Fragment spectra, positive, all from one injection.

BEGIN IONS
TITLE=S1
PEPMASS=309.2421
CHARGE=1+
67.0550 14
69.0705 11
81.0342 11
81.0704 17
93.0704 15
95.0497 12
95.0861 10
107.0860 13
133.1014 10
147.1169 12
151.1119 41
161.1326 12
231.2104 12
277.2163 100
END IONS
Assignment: Probably FA 18:3;O methyl ester, C19H32O3, as [M+H]+. (p = 0.75). tR 969 s.
Annotated peaks: 67.0550 = C5H7+ | 69.0705 = C5H9+ | 81.0342 = C5H5O+ | 81.0704 = C6H9+ | 93.0704 = C7H9+ | 95.0497 = C6H7O+ | 95.0861 = C7H11+ | 107.0860 = C8H11+ | 133.1014 = C10H13+ loss of C9H20O3 | 147.1169 = C11H15+ loss of C8H18O3 | 151.1119 = C10H15O+ loss of C9H18O2 | 161.1326 = C12H17+ loss of C7H16O3 | 277.2163 = C18H29O2+ loss of CH4O

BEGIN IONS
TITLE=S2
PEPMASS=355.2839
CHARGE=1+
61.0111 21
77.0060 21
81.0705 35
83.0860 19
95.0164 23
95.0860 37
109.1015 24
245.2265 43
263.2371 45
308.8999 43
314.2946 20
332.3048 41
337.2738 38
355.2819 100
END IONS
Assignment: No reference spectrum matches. No formula scored well. Precursor loses H2O to 337.2738. Fragments with one fitting formula: 109.1015 C8H13+, 95.0860 C7H11+, 83.0860 C6H11+, 81.0705 C6H9+. tR 970 s.

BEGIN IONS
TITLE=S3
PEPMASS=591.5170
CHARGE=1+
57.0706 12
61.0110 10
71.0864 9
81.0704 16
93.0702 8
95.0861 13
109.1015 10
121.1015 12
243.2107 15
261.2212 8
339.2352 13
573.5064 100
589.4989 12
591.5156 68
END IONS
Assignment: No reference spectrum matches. Tentative formulas, best first: C38H71O2S+ 0.47. Fragments with one fitting formula: 121.1015 C9H13+, 109.1015 C8H13+, 95.0861 C7H11+, 93.0702 C7H9+, 81.0704 C6H9+, 57.0706 C4H9+. tR 969 s.

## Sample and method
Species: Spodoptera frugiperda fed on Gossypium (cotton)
Mass spectrometer: Q Exactive
Preparation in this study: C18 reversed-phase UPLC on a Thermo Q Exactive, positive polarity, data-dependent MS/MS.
Material: larval faeces
Method: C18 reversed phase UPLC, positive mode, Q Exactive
Project: Massive Cotton pos gutcontent faeces
